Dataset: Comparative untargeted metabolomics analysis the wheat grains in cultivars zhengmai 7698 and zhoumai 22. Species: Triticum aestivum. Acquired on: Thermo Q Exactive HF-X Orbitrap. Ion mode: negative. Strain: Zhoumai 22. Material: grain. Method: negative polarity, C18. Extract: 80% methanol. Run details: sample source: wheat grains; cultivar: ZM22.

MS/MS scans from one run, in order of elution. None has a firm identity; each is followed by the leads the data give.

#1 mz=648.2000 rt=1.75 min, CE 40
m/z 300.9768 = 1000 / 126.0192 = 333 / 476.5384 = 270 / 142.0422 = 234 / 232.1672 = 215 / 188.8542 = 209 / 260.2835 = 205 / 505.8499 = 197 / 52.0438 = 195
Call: Ranked ion formulas (unconfirmed): C34H35NO10P- (score 0.13, explains 52%). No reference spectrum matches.

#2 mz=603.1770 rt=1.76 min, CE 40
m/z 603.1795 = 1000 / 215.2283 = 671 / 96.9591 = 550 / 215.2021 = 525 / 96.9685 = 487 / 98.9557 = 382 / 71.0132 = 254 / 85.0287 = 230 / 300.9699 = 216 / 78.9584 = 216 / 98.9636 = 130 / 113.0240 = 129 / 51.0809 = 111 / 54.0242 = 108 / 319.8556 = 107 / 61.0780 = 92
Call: No formula scored well. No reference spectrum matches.

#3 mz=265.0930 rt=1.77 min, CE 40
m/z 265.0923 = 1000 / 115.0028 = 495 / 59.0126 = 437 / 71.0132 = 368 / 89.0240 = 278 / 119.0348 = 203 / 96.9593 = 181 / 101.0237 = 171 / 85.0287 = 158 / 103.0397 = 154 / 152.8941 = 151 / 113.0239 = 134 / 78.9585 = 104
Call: Precursor loses C6H10O4 to 119.0348, C6H10O5 to 103.0397, C6H12O6 to 85.0287. Likely formula C10H18O8 ([M-H]-, ion C10H17O8-). Estimated probability 0.78.
